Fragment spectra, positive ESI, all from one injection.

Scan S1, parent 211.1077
* 70.065, int 27.1 <C4H8N+ loss of C6H7NO3>
* 86.060, int 11.6 <C4H8NO+ loss of C6H7NO2>
* 98.060, int 4.4 <C5H8NO+ loss of C5H7NO2>
* 111.044, int 1.7 <C6H7O2+ loss of C4H8N2O>
* 114.055, int 8.8 <C5H8NO2+ loss of C5H7NO>
* 150.936, int 6.6
* 164.082, int 2.0
* 168.946, int 18.6
* 194.093, int 2.7
* 211.108, int 100.0 <precursor>
What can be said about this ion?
[M+H]+ of C10H14N2O3; a weak lead is Cyclic-Pro-hyp, O=C1C2CC(O)CN2C(=O)C2CCCN12 or something close to it. (p = 0.60). It comes off at 0.1 min.
Possible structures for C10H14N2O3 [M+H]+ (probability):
  0.60 Cyclic-Pro-hyp, O=C1C2CC(O)CN2C(=O)C2CCCN12
  0.40 none of these

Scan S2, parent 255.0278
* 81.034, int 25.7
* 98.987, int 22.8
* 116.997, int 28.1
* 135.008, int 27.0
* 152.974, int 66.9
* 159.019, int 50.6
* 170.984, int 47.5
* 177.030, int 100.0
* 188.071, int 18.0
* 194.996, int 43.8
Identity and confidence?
Reads as inorganic or metal-containing ion. This scan alone may not settle the call. (p = 0.65). It comes off at 0.1 min.

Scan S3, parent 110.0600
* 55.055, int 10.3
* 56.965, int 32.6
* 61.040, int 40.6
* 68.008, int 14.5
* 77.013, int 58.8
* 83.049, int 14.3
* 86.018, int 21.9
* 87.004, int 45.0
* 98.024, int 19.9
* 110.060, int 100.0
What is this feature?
Best ion formula, uncertain: C6H8NO+. Much of the strong signal is not assigned to this ion. It comes off at 0.1 min.

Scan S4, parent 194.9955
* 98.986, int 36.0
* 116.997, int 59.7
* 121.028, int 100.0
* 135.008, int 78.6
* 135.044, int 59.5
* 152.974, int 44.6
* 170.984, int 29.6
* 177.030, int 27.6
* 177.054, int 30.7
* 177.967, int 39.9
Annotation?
Likely calcium adduct ion: CaC2H8N4O2Cl+. (p = 0.67). It comes off at 0.1 min.

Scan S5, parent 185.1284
* 84.960, int 21.6
* 98.060, int 8.2 <C5H8NO+ loss of C4H9NO>
* 100.076, int 6.9 <C5H10NO+ loss of C4H7NO>
* 116.997, int 7.1
* 125.107, int 25.0 <C7H13N2+ loss of C2H4O2>
* 126.091, int 100.0 <C7H12NO+ loss of C2H5NO>
* 135.008, int 9.4
* 143.118, int 11.7 <C7H15N2O+ loss of C2H2O>
* 163.003, int 13.5
* 185.128, int 15.9 <precursor>
What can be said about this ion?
Likely formula C9H16N2O2 ([M+H]+, ion C9H17N2O2+). (p = 0.76). It comes off at 0.1 min.
Possible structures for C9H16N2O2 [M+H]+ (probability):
  0.46 N-[3-(2-oxopyrrolidin-1-yl)propyl]acetamide, CC(=O)NCCCN1CCCC1=O
  0.54 none of these

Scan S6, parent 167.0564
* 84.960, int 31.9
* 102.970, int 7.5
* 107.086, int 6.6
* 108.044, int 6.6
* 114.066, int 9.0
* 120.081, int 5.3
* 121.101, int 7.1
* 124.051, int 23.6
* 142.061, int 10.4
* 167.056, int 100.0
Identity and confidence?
Likely formula C6H6N4O2 ([M+H]+, ion C6H7N4O2+). It comes off at 0.1 min.

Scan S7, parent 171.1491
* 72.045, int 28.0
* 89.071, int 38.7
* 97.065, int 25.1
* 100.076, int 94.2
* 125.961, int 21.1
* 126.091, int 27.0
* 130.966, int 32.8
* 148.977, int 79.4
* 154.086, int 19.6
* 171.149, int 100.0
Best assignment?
Ion formula C9H19N2O+; adduct and structure open. This scan alone may not settle the call. It comes off at 0.1 min.

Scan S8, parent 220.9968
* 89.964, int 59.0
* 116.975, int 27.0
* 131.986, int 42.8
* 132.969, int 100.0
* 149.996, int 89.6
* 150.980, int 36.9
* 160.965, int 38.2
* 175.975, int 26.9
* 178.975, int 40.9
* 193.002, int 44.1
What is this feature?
Reads as inorganic or metal-containing ion. (p = 0.80). It comes off at 0.1 min.

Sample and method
Organism or sample type: Homo sapiens
Mass spectrometer: Q Exactive
Method: C18 RP-UHPLC, positive mode, Q Exactive
Material: urine
Project: IIN - Seed Urine Data
Keywords: Urine, Diabetes, Human
